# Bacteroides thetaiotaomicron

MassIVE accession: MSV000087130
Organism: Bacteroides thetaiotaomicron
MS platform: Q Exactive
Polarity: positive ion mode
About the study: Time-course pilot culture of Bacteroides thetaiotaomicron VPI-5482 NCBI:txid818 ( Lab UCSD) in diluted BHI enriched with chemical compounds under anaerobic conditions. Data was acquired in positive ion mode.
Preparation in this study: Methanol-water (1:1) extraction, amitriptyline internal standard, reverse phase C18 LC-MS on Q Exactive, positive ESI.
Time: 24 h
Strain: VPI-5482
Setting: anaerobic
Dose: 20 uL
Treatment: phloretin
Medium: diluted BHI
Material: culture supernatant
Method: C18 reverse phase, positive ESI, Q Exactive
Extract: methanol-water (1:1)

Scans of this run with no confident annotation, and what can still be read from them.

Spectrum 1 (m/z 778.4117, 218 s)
m/z 70.066 intensity 1000 assignment C4H8N+
m/z 86.060 intensity 91 assignment C4H8NO+
m/z 86.097 intensity 95 assignment C5H12N+
m/z 91.886 intensity 27
m/z 114.055 intensity 42 assignment C5H8NO2+
m/z 127.087 intensity 878 assignment C6H11N2O+
m/z 142.050 intensity 40 assignment C6H8NO3+
m/z 143.082 intensity 28
m/z 155.082 intensity 484 assignment C7H11N2O2+
m/z 167.082 intensity 28
m/z 171.077 intensity 87 assignment C7H11N2O3+
m/z 183.150 intensity 181 assignment C10H19N2O+
m/z 187.108 intensity 421 assignment C8H15N2O3+
m/z 195.150 intensity 70 assignment C11H19N2O+
m/z 211.107 intensity 39
m/z 212.104 intensity 58 assignment C9H14N3O3+
m/z 222.161 intensity 28
m/z 228.098 intensity 29
m/z 244.130 intensity 69 assignment C10H18N3O4+
m/z 250.119 intensity 32
m/z 250.156 intensity 123 assignment C13H20N3O2+
m/z 262.155 intensity 27
m/z 268.130 intensity 83
m/z 268.167 intensity 46 assignment C13H22N3O3+
m/z 280.167 intensity 28
m/z 325.151 intensity 47
m/z 357.178 intensity 112
m/z 454.231 intensity 102
Interpretation: Likely formula C35H55N9O11 ([M+H]+, ion C35H56N9O11+). Class: Polypeptides.
Chance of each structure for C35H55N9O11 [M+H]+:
  CC(C)CC(NC(=O)C1CCCN1C(=O)CN)C(=O)NCC(=O)N1CCCC1C(=O)N1CC(O)CC1C(=O)NCC(=O)N1CCCC1C(=O)NC(C)C(=O)O (in silico) 11%
  not listed 89%

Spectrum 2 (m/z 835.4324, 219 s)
m/z 70.065 intensity 1000 assignment C4H8N+
m/z 119.871 intensity 64
m/z 125.121 intensity 72
m/z 127.087 intensity 345 assignment C6H11N2O+
m/z 155.082 intensity 235 assignment C7H11N2O2+
m/z 171.077 intensity 65 assignment C7H11N2O3+
m/z 183.149 intensity 303 assignment C10H19N2O+
m/z 187.108 intensity 216 assignment C8H15N2O3+
m/z 211.106 intensity 69
m/z 212.103 intensity 98 assignment C9H14N3O3+
m/z 357.176 intensity 108
m/z 398.479 intensity 67
m/z 454.226 intensity 110
m/z 731.828 intensity 73
Interpretation: Likely formula C37H58N10O12 ([M+H]+, ion C37H59N10O12+).

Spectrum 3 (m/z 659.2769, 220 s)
m/z 70.066 intensity 1000 assignment C4H8N+
m/z 71.069 intensity 36
m/z 72.081 intensity 43 assignment C4H10N+
m/z 84.045 intensity 65 assignment C4H6NO+
m/z 86.097 intensity 97 assignment C5H12N+
m/z 91.887 intensity 53
m/z 101.071 intensity 33
m/z 125.071 intensity 144 assignment C6H9N2O+
m/z 130.050 intensity 142 assignment C5H8NO3+
m/z 130.066 intensity 102 assignment C9H8N+
m/z 132.081 intensity 90 assignment C9H10N+
m/z 147.077 intensity 166 assignment C5H11N2O3+
m/z 159.092 intensity 638 assignment C10H11N2+
m/z 170.060 intensity 95 assignment C11H8NO+
m/z 184.108 intensity 95 assignment C8H14N3O2+
m/z 195.077 intensity 118 assignment C9H11N2O3+
m/z 212.104 intensity 33
m/z 234.088 intensity 39
m/z 235.091 intensity 33
m/z 251.114 intensity 34
m/z 256.145 intensity 77 assignment C15H18N3O+
m/z 262.105 intensity 40
m/z 284.140 intensity 42 assignment C16H18N3O2+
m/z 294.124 intensity 99 assignment C17H16N3O2+
m/z 333.146 intensity 39
m/z 334.151 intensity 51
m/z 339.145 intensity 49
m/z 431.156 intensity 33
Interpretation: Likely NC(=O)CCC(NC(=O)C(CC(=O)O)NC(=O)C(Cc1c[nH]c2ccccc12)NC(=O)C1CCCN1C(=O)C(N)CC(N)=O)C(=O)O or a close isomer (C29H38N8O10, [M+H]+). Class: Polypeptides.
Chance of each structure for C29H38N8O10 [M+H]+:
  NC(=O)CCC(NC(=O)C(CC(=O)O)NC(=O)C(Cc1c[nH]c2ccccc12)NC(=O)C1CCCN1C(=O)C(N)CC(N)=O)C(=O)O 74%
  not listed 26%

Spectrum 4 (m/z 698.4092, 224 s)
m/z 70.066 intensity 1000 assignment C4H8N+
m/z 72.081 intensity 73 assignment C4H10N+
m/z 86.097 intensity 97 assignment C5H12N+
m/z 143.118 intensity 117 assignment C7H15N2O+
m/z 171.113 intensity 98 assignment C8H15N2O2+
m/z 173.092 intensity 20
m/z 181.097 intensity 29
m/z 183.149 intensity 739 assignment C10H19N2O+
m/z 199.108 intensity 89 assignment C9H15N2O3+
m/z 211.145 intensity 429 assignment C11H19N2O2+
m/z 215.139 intensity 131 assignment C10H19N2O3+
m/z 217.119 intensity 541 assignment C9H17N2O4+
m/z 268.166 intensity 123 assignment C13H22N3O3+
m/z 294.182 intensity 117 assignment C15H24N3O3+
m/z 312.192 intensity 433 assignment C15H26N3O4+
m/z 318.166 intensity 157 assignment C13H24N3O6+
m/z 365.220 intensity 29
m/z 383.230 intensity 40 assignment C18H31N4O5+
m/z 482.297 intensity 33
m/z 528.302 intensity 46 assignment C24H42N5O8+
Interpretation: Likely formula C32H55N7O10 ([M+H]+, ion C32H56N7O10+).

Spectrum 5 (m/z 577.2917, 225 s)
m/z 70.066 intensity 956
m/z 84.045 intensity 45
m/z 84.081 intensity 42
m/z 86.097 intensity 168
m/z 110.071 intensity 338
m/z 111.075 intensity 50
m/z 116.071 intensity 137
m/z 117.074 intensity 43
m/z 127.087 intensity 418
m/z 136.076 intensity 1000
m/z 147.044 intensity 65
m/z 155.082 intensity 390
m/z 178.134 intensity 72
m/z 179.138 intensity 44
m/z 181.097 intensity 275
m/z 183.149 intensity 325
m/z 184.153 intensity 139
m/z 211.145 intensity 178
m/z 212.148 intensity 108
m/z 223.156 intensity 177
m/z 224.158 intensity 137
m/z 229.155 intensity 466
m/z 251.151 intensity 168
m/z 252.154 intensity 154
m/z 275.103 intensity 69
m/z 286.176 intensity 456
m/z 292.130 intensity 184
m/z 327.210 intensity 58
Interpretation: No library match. Formula: undetermined. By mass alone: 155.082 C7H11N2O2+, 136.076 C8H10NO+, 127.087 C6H11N2O+, 116.071 C5H10NO2+, 110.071 C5H8N3+, 86.097 C5H12N+, 70.066 C4H8N+. Commonly read as 136.076 (tyrosine immonium), 110.071 (histidine immonium), 86.097 (leucine or isoleucine immonium), though other structures fit.

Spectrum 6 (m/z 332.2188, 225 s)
m/z 60.045 intensity 67 assignment C2H6NO+
m/z 69.070 intensity 41 assignment C5H9+
m/z 70.066 intensity 71 assignment C4H8N+
m/z 72.081 intensity 33
m/z 84.081 intensity 24
m/z 86.097 intensity 1000 assignment C5H12N+
m/z 87.056 intensity 29
m/z 120.081 intensity 26
m/z 128.107 intensity 25
m/z 129.102 intensity 23
m/z 130.065 intensity 28
m/z 132.102 intensity 151 assignment C6H14NO2+
m/z 173.129 intensity 610 assignment C8H17N2O2+
m/z 175.087 intensity 44 assignment C10H11N2O+
m/z 181.061 intensity 20
m/z 185.166 intensity 24
m/z 201.124 intensity 312 assignment C9H17N2O3+
m/z 219.134 intensity 310 assignment C9H19N2O4+
m/z 221.093 intensity 24
Interpretation: [M+H]+ of C15H29N3O5; a weak lead is Leu-Ser-Ile, CCC(C)C(NC(=O)C(CO)NC(=O)C(N)CC(C)C)C(=O)O or something close to it.
Chance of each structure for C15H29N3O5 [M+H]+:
  Ile-Ser-Ile, CCC(C)C(N)C(=O)NC(CO)C(=O)NC(C(=O)O)C(C)CC 11%
  Leu-Ser-Leu, CC(C)CC(N)C(=O)NC(CO)C(=O)NC(CC(C)C)C(=O)O 6%
  Ile-Ser-Leu, CCC(C)C(N)C(=O)NC(CO)C(=O)NC(CC(C)C)C(=O)O 4%
  Leu-Ser-Ile, CCC(C)C(NC(=O)C(CO)NC(=O)C(N)CC(C)C)C(=O)O 4%
  not listed 75%

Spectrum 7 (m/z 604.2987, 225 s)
m/z 55.055 intensity 30
m/z 70.066 intensity 1000 assignment C4H8N+
m/z 72.081 intensity 446 assignment C4H10N+
m/z 84.045 intensity 21
m/z 98.060 intensity 37
m/z 116.071 intensity 251 assignment C5H10NO2+
m/z 136.076 intensity 446 assignment C8H10NO+
m/z 169.134 intensity 433 assignment C9H17N2O+
m/z 197.129 intensity 211 assignment C10H17N2O2+
m/z 201.124 intensity 44 assignment C9H17N2O3+
m/z 209.092 intensity 33
m/z 227.103 intensity 336 assignment C10H15N2O4+
m/z 229.119 intensity 48 assignment C10H17N2O4+
m/z 233.129 intensity 301 assignment C13H17N2O2+
m/z 261.124 intensity 259 assignment C14H17N2O3+
m/z 326.172 intensity 141 assignment C15H24N3O5+
m/z 342.182 intensity 33
m/z 360.192 intensity 59 assignment C19H26N3O4+
m/z 489.235 intensity 65 assignment C24H33N4O7+
Interpretation: Likely beta-casochemotide-1, CC(C)C(NC(=O)C1CCCN1C(=O)C(N)Cc1ccc(O)cc1)C(=O)NC(CCC(=O)O)C(=O)N1CCCC1C(=O)O or a close isomer (C29H41N5O9, [M+H]+). Class: Polypeptides.
Chance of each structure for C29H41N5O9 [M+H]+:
  beta-casochemotide-1, CC(C)C(NC(=O)C1CCCN1C(=O)C(N)Cc1ccc(O)cc1)C(=O)NC(CCC(=O)O)C(=O)N1CCCC1C(=O)O 77%
  not listed 23%

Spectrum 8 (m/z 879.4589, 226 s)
m/z 70.066 intensity 1000 assignment C4H8N+
m/z 86.060 intensity 58 assignment C4H8NO+
m/z 86.097 intensity 32
m/z 91.887 intensity 24
m/z 114.055 intensity 20
m/z 127.087 intensity 469 assignment C6H11N2O+
m/z 142.050 intensity 45 assignment C6H8NO3+
m/z 143.082 intensity 22
m/z 155.082 intensity 269 assignment C7H11N2O2+
m/z 159.077 intensity 23
m/z 171.076 intensity 46 assignment C7H11N2O3+
m/z 183.149 intensity 267 assignment C10H19N2O+
m/z 187.108 intensity 324 assignment C8H15N2O3+
m/z 195.149 intensity 29
m/z 211.109 intensity 34
m/z 238.121 intensity 46
m/z 244.129 intensity 49 assignment C10H18N3O4+
m/z 256.129 intensity 50 assignment C11H18N3O4+
m/z 268.130 intensity 74 assignment C12H18N3O4+
m/z 268.162 intensity 31
m/z 325.153 intensity 27
m/z 341.217 intensity 23
m/z 357.178 intensity 91
m/z 454.229 intensity 130
Interpretation: Ion formula probably C39H63N10O13+.

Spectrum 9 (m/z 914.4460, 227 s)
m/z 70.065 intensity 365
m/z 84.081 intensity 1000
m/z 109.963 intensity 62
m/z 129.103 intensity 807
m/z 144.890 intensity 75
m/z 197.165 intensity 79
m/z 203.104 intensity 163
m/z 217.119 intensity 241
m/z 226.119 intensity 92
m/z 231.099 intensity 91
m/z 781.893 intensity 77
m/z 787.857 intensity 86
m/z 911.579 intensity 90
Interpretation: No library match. Formula: undetermined. By mass alone: 129.103 C6H13N2O+, 84.081 C5H10N+, 70.065 C4H8N+. Commonly read as 84.081 (lysine or pipecolate immonium), 70.065 (proline immonium), though other structures fit.

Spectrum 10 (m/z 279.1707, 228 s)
m/z 86.097 intensity 1000 assignment C5H12N+
m/z 120.081 intensity 167 assignment C8H10N+
m/z 166.087 intensity 120 assignment C9H12NO2+
m/z 279.170 intensity 48 assignment C15H23N2O3+ precursor
Interpretation: [M+H]+ of C15H22N2O3; a weak lead is H-Leu-Phe-OH, CC(C)CC(N)C(=O)NC(Cc1ccccc1)C(=O)O or something close to it. Class: Carboxylic acids and derivatives.
Chance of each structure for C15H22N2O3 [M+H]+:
  H-Leu-Phe-OH, CC(C)CC(N)C(=O)NC(Cc1ccccc1)C(=O)O 53%
  H-Ile-Phe, CCC(C)C(N)C(=O)NC(Cc1ccccc1)C(=O)O 6%
  not listed 41%

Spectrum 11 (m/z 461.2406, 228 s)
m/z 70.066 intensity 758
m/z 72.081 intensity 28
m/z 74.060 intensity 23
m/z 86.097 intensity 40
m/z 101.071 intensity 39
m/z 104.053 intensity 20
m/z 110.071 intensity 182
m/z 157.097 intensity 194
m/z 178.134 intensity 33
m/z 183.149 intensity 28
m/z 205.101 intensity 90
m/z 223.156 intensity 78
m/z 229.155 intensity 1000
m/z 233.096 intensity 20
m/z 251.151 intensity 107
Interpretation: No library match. Candidate ion formulas, none certain: C23H33N4O6+, score 0.57. Top candidate: [M+H]+ of C23H32N4O6. Under C23H33N4O6+: main product ions: 251.151 C12H19N4O2+, 229.155 C11H21N2O3+, 223.156 C11H19N4O+, 205.101 C16H13+, 157.097 C7H13N2O2+, 110.071 C5H8N3+, 70.066 C4H8N+.

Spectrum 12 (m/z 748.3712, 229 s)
m/z 70.066 intensity 1000 assignment C4H8N+
m/z 84.081 intensity 194 assignment C5H10N+
m/z 86.097 intensity 29
m/z 101.107 intensity 25
m/z 102.055 intensity 20
m/z 116.071 intensity 71 assignment C5H10NO2+
m/z 120.081 intensity 39
m/z 129.102 intensity 246 assignment C6H13N2O+
m/z 130.086 intensity 101 assignment C6H12NO2+
m/z 147.113 intensity 190 assignment C6H15N2O2+
m/z 167.082 intensity 83 assignment C8H11N2O2+
m/z 185.092 intensity 153 assignment C8H13N2O3+
m/z 209.129 intensity 28
m/z 217.134 intensity 321 assignment C13H17N2O+
m/z 226.155 intensity 146 assignment C11H20N3O2+
m/z 233.095 intensity 158 assignment C9H17N2O3S+
m/z 243.080 intensity 26
m/z 244.166 intensity 460 assignment C11H22N3O3+
m/z 244.190 intensity 30
m/z 245.130 intensity 61 assignment C14H17N2O2+
m/z 261.091 intensity 121
m/z 340.132 intensity 22
Interpretation: Likely CSCCC(NC(=O)C(N)CCC(=O)O)C(=O)N1CCCC1C(=O)NC(Cc1ccccc1)C(=O)N1CCCC1C(=O)NC(CCCCN)C(=O)O or a close isomer (C35H53N7O9S, [M+H]+). Class: Polypeptides.
Chance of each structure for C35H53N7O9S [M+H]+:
  CSCCC(NC(=O)C(N)CCC(=O)O)C(=O)N1CCCC1C(=O)NC(Cc1ccccc1)C(=O)N1CCCC1C(=O)NC(CCCCN)C(=O)O 78%
  not listed 22%

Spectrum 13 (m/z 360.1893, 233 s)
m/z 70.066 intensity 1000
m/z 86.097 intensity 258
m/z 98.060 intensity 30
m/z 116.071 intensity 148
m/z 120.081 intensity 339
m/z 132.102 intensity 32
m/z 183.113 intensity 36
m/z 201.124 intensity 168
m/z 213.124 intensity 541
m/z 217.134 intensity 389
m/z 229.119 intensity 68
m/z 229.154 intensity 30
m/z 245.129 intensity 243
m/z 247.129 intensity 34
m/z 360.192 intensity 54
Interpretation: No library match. Formula: undetermined. By mass alone: 120.081 C8H10N+, 116.071 C5H10NO2+, 86.097 C5H12N+, 70.066 C4H8N+. Commonly read as 120.081 (phenylalanine immonium), 86.097 (leucine or isoleucine immonium), 70.066 (proline immonium), though other structures fit.

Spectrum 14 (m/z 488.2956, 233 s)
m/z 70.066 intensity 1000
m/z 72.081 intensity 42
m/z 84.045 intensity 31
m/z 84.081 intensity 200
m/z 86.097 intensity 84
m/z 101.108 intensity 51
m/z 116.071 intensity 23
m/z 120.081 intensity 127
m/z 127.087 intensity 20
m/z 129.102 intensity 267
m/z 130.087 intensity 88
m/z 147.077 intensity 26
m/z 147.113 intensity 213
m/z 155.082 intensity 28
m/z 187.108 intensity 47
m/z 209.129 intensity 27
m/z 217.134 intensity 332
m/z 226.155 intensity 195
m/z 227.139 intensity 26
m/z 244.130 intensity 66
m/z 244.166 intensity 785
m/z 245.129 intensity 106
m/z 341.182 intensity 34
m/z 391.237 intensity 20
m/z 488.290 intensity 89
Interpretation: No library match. Candidate ion formulas, none certain: C27H42N3O3S+, score 0.09. By mass alone: 147.113 C6H15N2O2+, 130.087 C6H12NO2+, 129.102 C6H13N2O+, 120.081 C8H10N+, 101.108 C5H13N2+, 86.097 C5H12N+, 84.081 C5H10N+, 70.066 C4H8N+. Commonly read as 84.081 (lysine or pipecolate immonium), 70.066 (proline immonium), though other structures fit.

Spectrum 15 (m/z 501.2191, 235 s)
m/z 56.050 intensity 34
m/z 70.066 intensity 93 assignment C4H8N+
m/z 72.081 intensity 23
m/z 84.045 intensity 855 assignment C4H6NO+
m/z 86.097 intensity 344 assignment C5H12N+
m/z 102.055 intensity 1000 assignment C4H8NO2+
m/z 120.081 intensity 60 assignment C8H10N+
m/z 129.066 intensity 75 assignment C5H9N2O2+
m/z 130.050 intensity 401 assignment C5H8NO3+
m/z 141.066 intensity 50 assignment C6H9N2O2+
m/z 148.061 intensity 584 assignment C5H10NO4+
m/z 195.077 intensity 59 assignment C9H11N2O3+
m/z 197.129 intensity 664 assignment C10H17N2O2+
m/z 213.087 intensity 50 assignment C9H13N2O4+
m/z 225.124 intensity 224 assignment C11H17N2O3+
m/z 241.082 intensity 354 assignment C10H13N2O5+
m/z 259.093 intensity 472 assignment C10H15N2O6+
m/z 277.104 intensity 46 assignment C10H17N2O7+
m/z 326.172 intensity 40
m/z 354.166 intensity 52 assignment C16H24N3O6+
Interpretation: Likely formula C21H32N4O10 ([M+H]+, ion C21H33N4O10+).
Chance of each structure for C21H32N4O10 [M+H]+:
  CC(C)CC(NC(=O)C1CCC(=O)N1)C(=O)NC(CCC(=O)O)C(=O)NC(CCC(=O)O)C(=O)O (in silico) 13%
  CCC(C)C(NC(=O)C1CCC(=O)N1)C(=O)NC(CCC(=O)O)C(=O)NC(CCC(=O)O)C(=O)O (in silico) 5%
  not listed 82%

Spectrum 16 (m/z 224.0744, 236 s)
m/z 58.996 intensity 39
m/z 62.019 intensity 23
m/z 76.022 intensity 41 assignment C2H6NS+
m/z 86.990 intensity 27
m/z 91.054 intensity 25
m/z 105.001 intensity 27
m/z 119.073 intensity 31
m/z 120.081 intensity 379 assignment C8H10N+
m/z 135.026 intensity 1000 assignment C8H7S+
m/z 144.081 intensity 26
m/z 161.042 intensity 40 assignment C10H9S+
m/z 178.069 intensity 69 assignment C10H12NS+
m/z 207.048 intensity 47 assignment C11H11O2S+
m/z 224.074 intensity 191 assignment C11H14NO2S+ precursor
Interpretation: [M+H]+ of C11H13NO2S; best candidate, uncertain: 2-benzyl-1,3-thiazolidine-4-carboxylic acid, O=C(O)C1CSC(Cc2ccccc2)N1. Class: Carboxylic acids and derivatives.
Chance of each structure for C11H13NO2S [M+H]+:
  2-benzyl-1,3-thiazolidine-4-carboxylic acid, O=C(O)C1CSC(Cc2ccccc2)N1 68%
  2-(4-methylphenyl)-1,3-thiazolidine-4-carboxylic acid, Cc1ccc(C2NC(C(=O)O)CS2)cc1 4%
  not listed 28%

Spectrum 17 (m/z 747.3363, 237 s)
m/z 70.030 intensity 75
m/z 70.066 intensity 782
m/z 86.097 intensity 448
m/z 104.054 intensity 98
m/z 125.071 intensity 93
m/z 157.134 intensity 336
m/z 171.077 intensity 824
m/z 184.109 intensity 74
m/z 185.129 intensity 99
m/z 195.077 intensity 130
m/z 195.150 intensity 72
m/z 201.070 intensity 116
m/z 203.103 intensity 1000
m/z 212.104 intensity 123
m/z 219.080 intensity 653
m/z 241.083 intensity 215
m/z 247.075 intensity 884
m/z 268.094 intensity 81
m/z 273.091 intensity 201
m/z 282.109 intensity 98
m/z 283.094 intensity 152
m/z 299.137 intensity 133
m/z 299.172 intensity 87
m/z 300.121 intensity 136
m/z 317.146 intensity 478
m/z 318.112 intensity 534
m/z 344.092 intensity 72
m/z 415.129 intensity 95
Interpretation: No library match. Formula: undetermined. By mass alone: 171.077 C7H11N2O3+, 157.134 C8H17N2O+, 125.071 C6H9N2O+, 86.097 C5H12N+, 70.066 C4H8N+. Commonly read as 86.097 (leucine or isoleucine immonium), 70.066 (proline immonium), though other structures fit.

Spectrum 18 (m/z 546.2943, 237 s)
m/z 70.066 intensity 1000 assignment C4H8N+
m/z 72.081 intensity 66 assignment C4H10N+
m/z 86.097 intensity 37
m/z 116.071 intensity 200 assignment C5H10NO2+
m/z 136.076 intensity 125 assignment C8H10NO+
m/z 143.118 intensity 124 assignment C7H15N2O+
m/z 171.113 intensity 52 assignment C8H15N2O2+
m/z 183.150 intensity 67 assignment C10H19N2O+
m/z 211.144 intensity 35
m/z 233.129 intensity 744 assignment C13H17N2O2+
m/z 261.124 intensity 514 assignment C14H17N2O3+
m/z 268.166 intensity 42 assignment C13H22N3O3+
m/z 279.134 intensity 72 assignment C14H19N2O4+
m/z 300.192 intensity 44 assignment C14H26N3O4+
m/z 376.187 intensity 166 assignment C19H26N3O5+
Interpretation: [M+H]+ of C27H39N5O7; a weak lead is CC(N)C(=O)NC(C(=O)N1CCCC1C(=O)NC(Cc1ccc(O)cc1)C(=O)N1CCCC1C(=O)O)C(C)C or something close to it. Class: Polypeptides.
Chance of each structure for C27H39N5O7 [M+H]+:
  CC(N)C(=O)NC(C(=O)N1CCCC1C(=O)NC(Cc1ccc(O)cc1)C(=O)N1CCCC1C(=O)O)C(C)C 58%
  not listed 42%

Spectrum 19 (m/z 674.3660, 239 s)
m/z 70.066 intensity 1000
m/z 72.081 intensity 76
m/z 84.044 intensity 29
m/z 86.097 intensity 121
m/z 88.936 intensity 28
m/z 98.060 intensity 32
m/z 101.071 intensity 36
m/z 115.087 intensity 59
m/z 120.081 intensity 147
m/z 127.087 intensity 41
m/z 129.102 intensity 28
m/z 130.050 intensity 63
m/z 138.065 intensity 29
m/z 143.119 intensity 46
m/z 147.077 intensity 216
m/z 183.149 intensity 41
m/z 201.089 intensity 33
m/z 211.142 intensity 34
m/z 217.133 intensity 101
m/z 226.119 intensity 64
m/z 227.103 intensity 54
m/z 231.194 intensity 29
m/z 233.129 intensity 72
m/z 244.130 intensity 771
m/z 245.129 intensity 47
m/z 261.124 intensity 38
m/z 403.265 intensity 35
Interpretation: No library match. Candidate ion formulas, none certain: C35H52N3O10+, score 0.20. By mass alone: 147.077 C5H11N2O3+, 130.050 C5H8NO3+, 120.081 C8H10N+, 115.087 C5H11N2O+, 86.097 C5H12N+, 72.081 C4H10N+, 70.066 C4H8N+. Commonly read as 70.066 (proline immonium), though other structures fit.
